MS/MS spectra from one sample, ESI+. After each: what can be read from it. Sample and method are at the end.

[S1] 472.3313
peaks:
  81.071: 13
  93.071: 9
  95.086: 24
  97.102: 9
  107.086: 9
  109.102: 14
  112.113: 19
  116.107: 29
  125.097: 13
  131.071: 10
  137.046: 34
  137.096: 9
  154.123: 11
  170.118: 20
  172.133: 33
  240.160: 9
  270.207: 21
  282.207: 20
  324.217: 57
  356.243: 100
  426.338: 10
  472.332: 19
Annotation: Small ions: 125.097 C8H13O+, 116.107 C6H14NO+, 112.113 C7H14N+, 109.102 C8H13+, 107.086 C8H11+, 97.102 C7H13+, 95.086 C7H11+, 93.071 C7H9+, 81.071 C6H9+. Eluted at 9.4 min.

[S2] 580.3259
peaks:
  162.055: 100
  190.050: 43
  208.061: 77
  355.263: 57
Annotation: Ranked ion formulas (unconfirmed): C34H46NO7+ 0.42; C27H51NO10P+ 0.25. Eluted at 8.5 min.

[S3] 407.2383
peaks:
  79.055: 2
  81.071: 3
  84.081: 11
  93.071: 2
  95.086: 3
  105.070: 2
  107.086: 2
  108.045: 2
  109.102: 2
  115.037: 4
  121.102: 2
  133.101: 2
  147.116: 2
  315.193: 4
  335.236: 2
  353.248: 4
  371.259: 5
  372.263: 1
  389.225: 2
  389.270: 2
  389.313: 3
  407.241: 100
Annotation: Small ions: 133.101 C10H13+, 121.102 C9H13+, 109.102 C8H13+, 108.045 C6H6NO+, 107.086 C8H11+, 105.070 C8H9+, 95.086 C7H11+, 93.071 C7H9+, 84.081 C5H10N+, 81.071 C6H9+, 79.055 C6H7+. Eluted at 8.5 min.

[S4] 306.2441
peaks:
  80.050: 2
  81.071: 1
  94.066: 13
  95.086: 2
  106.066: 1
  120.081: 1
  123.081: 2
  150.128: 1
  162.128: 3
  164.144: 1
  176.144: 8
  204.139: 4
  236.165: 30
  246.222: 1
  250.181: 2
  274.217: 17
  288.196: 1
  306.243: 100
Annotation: Ion formula probably C19H32NO2+. Eluted at 8.8 min.
Assigned peaks: 80.050 C5H6N+ | 81.071 C6H9+ | 94.066 C6H8N+ | 95.086 C7H11+ | 106.066 C7H8N+ | 120.081 C8H10N+ | 123.081 C8H11O+ | 150.128 C10H16N+ | 162.128 C11H16N+ | 164.144 C11H18N+ | 176.144 C12H18N+ | 204.139 C13H18NO+ | 236.165 C14H22NO2+ (loss of C5H10) | 246.222 C17H28N+ (loss of C2H4O2) | 250.181 C15H24NO2+ (loss of C4H8) | 274.217 C18H28NO+ (loss of CH4O) | 306.243 C19H32NO2+ precursor

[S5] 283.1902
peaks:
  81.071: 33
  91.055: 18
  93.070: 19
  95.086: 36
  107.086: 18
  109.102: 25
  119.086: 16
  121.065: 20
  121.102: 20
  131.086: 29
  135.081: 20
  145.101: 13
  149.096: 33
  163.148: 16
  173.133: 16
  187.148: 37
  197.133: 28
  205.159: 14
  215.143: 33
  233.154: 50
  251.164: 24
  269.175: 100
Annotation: Ion C16H27O4+, likely [M+H]+ of C16H26O4; structure open. Eluted at 8.9 min.
Assigned peaks: 81.071 C6H9+ | 91.055 C7H7+ | 93.070 C7H9+ | 95.086 C7H11+ | 107.086 C8H11+ | 109.102 C8H13+ | 119.086 C9H11+ | 121.065 C8H9O+ | 121.102 C9H13+ | 131.086 C10H11+ | 135.081 C9H11O+ | 145.101 C11H13+ | 149.096 C10H13O+ | 163.148 C12H19+ | 173.133 C13H17+ | 187.148 C14H19+ (loss of C2H8O4) | 197.133 C15H17+ (loss of CH10O4) | 205.159 C14H21O+ (loss of C2H6O3) | 215.143 C15H19O+ (loss of CH8O3) | 233.154 C15H21O2+ (loss of CH6O2) | 251.164 C15H23O3+ (loss of CH4O) | 269.175 C15H25O4+ (loss of CH2)

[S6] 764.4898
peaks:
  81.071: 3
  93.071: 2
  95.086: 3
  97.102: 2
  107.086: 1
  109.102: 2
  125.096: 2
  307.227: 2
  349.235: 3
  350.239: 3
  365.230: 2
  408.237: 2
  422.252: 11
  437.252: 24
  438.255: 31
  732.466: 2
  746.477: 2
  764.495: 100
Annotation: Small ions: 109.102 C8H13+, 97.102 C7H13+, 95.086 C7H11+, 81.071 C6H9+. Eluted at 10.2 min.

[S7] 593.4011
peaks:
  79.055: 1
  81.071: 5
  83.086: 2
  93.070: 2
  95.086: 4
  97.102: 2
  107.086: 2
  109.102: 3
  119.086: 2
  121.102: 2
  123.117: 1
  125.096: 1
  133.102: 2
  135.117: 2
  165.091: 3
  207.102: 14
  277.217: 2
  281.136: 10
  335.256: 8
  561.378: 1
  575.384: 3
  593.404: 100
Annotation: Ranked ion formulas (unconfirmed): C29H57N2O10+ 0.17. Precursor loses CH4O to 561.378. Small ions: 135.117 C10H15+, 133.102 C10H13+, 123.117 C9H15+, 121.102 C9H13+, 119.086 C9H11+, 109.102 C8H13+, 107.086 C8H11+, 97.102 C7H13+, 95.086 C7H11+, 93.070 C7H9+, 83.086 C6H11+, 81.071 C6H9+, 79.055 C6H7+. Eluted at 10.3 min.

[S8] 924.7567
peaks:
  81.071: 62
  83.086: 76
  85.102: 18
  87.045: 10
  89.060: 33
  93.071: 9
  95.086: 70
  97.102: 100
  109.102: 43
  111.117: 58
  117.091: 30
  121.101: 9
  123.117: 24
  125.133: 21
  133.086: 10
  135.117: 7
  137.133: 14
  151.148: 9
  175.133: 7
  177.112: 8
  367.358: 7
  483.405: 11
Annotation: Small ions: 151.148 C11H19+, 137.133 C10H17+, 135.117 C10H15+, 125.133 C9H17+, 123.117 C9H15+, 121.101 C9H13+, 117.091 C6H13O2+, 111.117 C8H15+, 109.102 C8H13+, 97.102 C7H13+, 95.086 C7H11+, 93.071 C7H9+, 89.060 C4H9O2+, 87.045 C4H7O2+, 85.102 C6H13+, 83.086 C6H11+, 81.071 C6H9+. Eluted at 11.5 min.

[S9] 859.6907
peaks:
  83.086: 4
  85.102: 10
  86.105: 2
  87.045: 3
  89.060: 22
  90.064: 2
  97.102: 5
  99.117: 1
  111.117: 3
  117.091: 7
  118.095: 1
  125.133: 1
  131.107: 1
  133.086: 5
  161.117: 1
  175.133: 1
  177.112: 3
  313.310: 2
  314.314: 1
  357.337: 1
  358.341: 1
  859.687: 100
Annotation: Ion C45H96NO13+, likely [M+NH4]+ of C45H92O13; structure open. The selected precursor is its M+1 isotope peak. Eluted at 11.2 min.

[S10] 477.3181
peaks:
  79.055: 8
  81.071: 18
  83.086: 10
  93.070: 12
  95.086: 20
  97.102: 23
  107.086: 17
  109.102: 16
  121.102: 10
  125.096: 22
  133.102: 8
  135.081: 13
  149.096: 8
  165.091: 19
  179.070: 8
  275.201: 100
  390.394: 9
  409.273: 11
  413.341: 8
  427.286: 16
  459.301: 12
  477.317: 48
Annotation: Ranked ion formulas (unconfirmed): C26H46NaO6+ 0.15. Small ions: 133.102 C10H13+, 125.096 C8H13O+, 121.102 C9H13+, 109.102 C8H13+, 107.086 C8H11+, 97.102 C7H13+, 95.086 C7H11+, 93.070 C7H9+, 83.086 C6H11+, 81.071 C6H9+, 79.055 C6H7+. Eluted at 9.7 min.

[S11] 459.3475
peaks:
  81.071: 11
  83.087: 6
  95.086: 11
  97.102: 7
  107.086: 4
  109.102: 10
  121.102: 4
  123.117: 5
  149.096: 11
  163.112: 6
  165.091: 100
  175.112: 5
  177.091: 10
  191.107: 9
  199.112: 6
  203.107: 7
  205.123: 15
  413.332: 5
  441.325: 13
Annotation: Ion C29H47O4+, likely [M+H]+ of C29H46O4; structure open. Likely class: Prenol lipids. Eluted at 10.3 min.
Assigned peaks: 95.086 C7H11+ | 97.102 C7H13+ | 107.086 C8H11+ | 109.102 C8H13+ | 121.102 C9H13+ | 123.117 C9H15+ | 149.096 C10H13O+ | 163.112 C11H15O+ | 165.091 C10H13O2+ | 175.112 C12H15O+ | 177.091 C11H13O2+ | 191.107 C12H15O2+ | 199.112 C14H15O+ | 203.107 C13H15O2+ | 205.123 C13H17O2+
Structure candidates for C29H46O4 [M+H]+, most likely first: CC(=CCCC(C)CCCC(C)CCCC1(C)CCc2c(C)c(O)c(C)c(C)c2O1)C(=O)O (in silico) 0.14 | Cc1c(C)c2c(c(C=O)c1O)CCC(C)(C(=O)CCC(C)CCCC(C)CCCC(C)C)O2 0.10 | not listed 0.76

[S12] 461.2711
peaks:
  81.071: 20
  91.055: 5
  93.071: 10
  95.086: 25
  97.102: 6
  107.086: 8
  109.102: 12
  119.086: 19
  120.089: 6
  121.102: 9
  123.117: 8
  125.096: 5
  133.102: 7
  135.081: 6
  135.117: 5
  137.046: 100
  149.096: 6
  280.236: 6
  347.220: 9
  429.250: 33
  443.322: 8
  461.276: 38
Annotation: Small ions: 133.102 C10H13+, 123.117 C9H15+, 121.102 C9H13+, 119.086 C9H11+, 109.102 C8H13+, 107.086 C8H11+, 97.102 C7H13+, 95.086 C7H11+, 93.071 C7H9+, 81.071 C6H9+. Eluted at 8.4 min.

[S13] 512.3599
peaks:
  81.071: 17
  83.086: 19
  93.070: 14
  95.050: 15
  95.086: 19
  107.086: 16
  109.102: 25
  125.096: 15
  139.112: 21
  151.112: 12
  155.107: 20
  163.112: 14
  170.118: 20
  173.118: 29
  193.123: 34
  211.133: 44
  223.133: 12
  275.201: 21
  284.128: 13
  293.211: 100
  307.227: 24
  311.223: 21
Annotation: Ranked ion formulas (unconfirmed): C28H50NO7+ 0.54. Assuming C28H50NO7+: peaks explained: 311.223 C18H31O4+, 307.227 C19H31O3+, 293.211 C18H29O3+, 275.201 C18H27O2+, 223.133 C13H19O3+, 211.133 C12H19O3+, 193.123 C12H17O2+, 173.118 C9H17O3+, 170.118 C9H16NO2+, 163.112 C11H15O+, 155.107 C9H15O2+, 151.112 C10H15O+, 139.112 C9H15O+, 125.096 C8H13O+, 109.102 C8H13+, 107.086 C8H11+, 95.086 C7H11+, 95.050 C6H7O+, 93.070 C7H9+, 83.086 C6H11+, 81.071 C6H9+. Eluted at 8.4 min.

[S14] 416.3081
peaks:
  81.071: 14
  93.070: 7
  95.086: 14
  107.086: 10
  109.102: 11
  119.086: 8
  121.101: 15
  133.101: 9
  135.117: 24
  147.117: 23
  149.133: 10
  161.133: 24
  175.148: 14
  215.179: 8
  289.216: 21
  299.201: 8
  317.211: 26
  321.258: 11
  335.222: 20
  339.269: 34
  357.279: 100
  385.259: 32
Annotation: Small ions: 161.133 C12H17+, 149.133 C11H17+, 147.117 C11H15+, 135.117 C10H15+, 133.101 C10H13+, 121.101 C9H13+, 119.086 C9H11+, 109.102 C8H13+, 107.086 C8H11+, 95.086 C7H11+, 93.070 C7H9+, 81.071 C6H9+. Eluted at 9.8 min.

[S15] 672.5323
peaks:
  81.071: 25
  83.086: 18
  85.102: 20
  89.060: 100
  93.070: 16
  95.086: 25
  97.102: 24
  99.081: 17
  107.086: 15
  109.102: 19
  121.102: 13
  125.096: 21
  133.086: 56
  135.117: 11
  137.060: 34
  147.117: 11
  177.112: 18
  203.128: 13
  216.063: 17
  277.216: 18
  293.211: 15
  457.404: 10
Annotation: Small ions: 147.117 C11H15+, 135.117 C10H15+, 125.096 C8H13O+, 121.102 C9H13+, 109.102 C8H13+, 107.086 C8H11+, 99.081 C6H11O+, 97.102 C7H13+, 95.086 C7H11+, 93.070 C7H9+, 89.060 C4H9O2+, 85.102 C6H13+, 83.086 C6H11+, 81.071 C6H9+. Eluted at 10.3 min.

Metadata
Species: Mus musculus
Instrument: Q Exactive
Preparation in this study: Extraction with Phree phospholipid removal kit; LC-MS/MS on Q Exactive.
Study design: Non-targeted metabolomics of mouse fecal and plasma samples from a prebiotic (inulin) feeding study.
Extract: Phree phospholipid removal kit
Treatment: inulin prebiotic
Material: feces
Title: Plasma and Fecal Samples
